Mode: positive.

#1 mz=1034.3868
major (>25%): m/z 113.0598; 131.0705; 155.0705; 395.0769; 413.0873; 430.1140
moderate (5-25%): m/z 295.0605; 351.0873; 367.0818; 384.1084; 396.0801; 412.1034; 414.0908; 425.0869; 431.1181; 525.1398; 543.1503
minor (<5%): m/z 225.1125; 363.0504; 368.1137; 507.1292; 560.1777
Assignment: By mass alone: 155.0705 C8H11O3+, 131.0705 C6H11O3+, 113.0598 C6H9O2+. No formula scored well. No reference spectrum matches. Eluted at 6.0 min.

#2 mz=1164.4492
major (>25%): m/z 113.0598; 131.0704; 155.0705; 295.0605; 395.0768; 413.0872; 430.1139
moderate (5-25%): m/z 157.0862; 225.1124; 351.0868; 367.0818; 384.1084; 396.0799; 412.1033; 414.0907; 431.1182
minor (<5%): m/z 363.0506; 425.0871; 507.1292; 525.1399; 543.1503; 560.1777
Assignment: By mass alone: 157.0862 C8H13O3+, 155.0705 C8H11O3+, 131.0704 C6H11O3+, 113.0598 C6H9O2+. No formula scored well. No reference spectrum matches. Eluted at 5.9 min.

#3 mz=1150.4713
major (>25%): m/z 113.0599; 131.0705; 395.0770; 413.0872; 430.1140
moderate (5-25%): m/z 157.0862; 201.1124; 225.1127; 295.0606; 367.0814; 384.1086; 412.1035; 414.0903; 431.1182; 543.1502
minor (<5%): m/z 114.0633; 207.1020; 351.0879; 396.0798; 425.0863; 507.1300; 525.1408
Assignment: By mass alone: 157.0862 C8H13O3+, 131.0705 C6H11O3+, 113.0599 C6H9O2+. No formula scored well. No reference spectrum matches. Eluted at 5.9 min.

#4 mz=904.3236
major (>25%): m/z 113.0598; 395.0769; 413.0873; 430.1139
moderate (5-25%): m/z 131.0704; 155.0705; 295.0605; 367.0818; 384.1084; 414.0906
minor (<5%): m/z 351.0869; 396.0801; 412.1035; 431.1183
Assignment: By mass alone: 155.0705 C8H11O3+, 131.0704 C6H11O3+, 113.0598 C6H9O2+. No formula scored well. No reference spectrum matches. Eluted at 6.0 min.

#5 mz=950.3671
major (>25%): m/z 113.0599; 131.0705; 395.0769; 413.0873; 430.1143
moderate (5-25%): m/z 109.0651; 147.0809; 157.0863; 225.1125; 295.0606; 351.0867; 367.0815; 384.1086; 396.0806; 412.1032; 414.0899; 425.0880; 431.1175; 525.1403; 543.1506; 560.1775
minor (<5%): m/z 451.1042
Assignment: By mass alone: 157.0863 C8H13O3+, 131.0705 C6H11O3+, 113.0599 C6H9O2+, 109.0651 C7H9O+. No formula scored well. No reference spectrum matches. Eluted at 6.0 min.

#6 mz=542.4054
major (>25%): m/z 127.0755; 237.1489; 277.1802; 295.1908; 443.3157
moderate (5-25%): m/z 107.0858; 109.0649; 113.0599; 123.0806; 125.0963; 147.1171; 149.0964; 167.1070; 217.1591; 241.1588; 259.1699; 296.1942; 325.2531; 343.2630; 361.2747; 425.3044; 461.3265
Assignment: Tentative composition C30H56NO7+. Estimated probability 0.60. Eluted at 5.9 min.
Peaks: 461.3265 C28H45O5+ (C2H11NO2 lost); 443.3157 C28H43O4+ (C2H13NO3 lost); 425.3044 C28H41O3+; 295.1908 C17H27O4+; 277.1802 C17H25O3+; 259.1699 C17H23O2+; 241.1588 C17H21O+; 237.1489 C14H21O3+; 217.1591 C15H21O+; 167.1070 C10H15O2+; 149.0964 C10H13O+; 147.1171 C11H15+; 127.0755 C7H11O2+; 125.0963 C8H13O+; 123.0806 C8H11O+; 113.0599 C6H9O2+; 109.0649 C7H9O+; 107.0858 C8H11+

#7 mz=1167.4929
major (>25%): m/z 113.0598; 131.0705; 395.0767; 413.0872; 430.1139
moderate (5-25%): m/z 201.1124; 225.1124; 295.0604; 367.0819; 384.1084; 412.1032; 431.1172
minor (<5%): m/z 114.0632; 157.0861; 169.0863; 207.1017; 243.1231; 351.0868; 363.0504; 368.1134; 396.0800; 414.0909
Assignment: By mass alone: 131.0705 C6H11O3+, 113.0598 C6H9O2+. No formula scored well. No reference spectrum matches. Eluted at 5.9 min.

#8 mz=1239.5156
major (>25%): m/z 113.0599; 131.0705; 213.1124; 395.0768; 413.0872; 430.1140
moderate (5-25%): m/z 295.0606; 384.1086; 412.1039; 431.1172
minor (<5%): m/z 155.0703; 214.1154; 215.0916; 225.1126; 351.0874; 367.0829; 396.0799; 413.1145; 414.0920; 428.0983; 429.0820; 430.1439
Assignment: By mass alone: 131.0705 C6H11O3+, 113.0599 C6H9O2+. No formula scored well. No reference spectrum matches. Eluted at 5.9 min.

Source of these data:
Sample origin: Streptomyces sp.
Instrument: Q Exactive
Study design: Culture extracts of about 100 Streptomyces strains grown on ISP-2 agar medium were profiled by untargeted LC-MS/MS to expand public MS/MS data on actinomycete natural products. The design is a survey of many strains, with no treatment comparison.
Run details: material: culture extract; time: 14 days; medium: ISP-2 agar; extract: methanol; method: C18 reversed phase, positive mode DDA, Q Exactive
Study: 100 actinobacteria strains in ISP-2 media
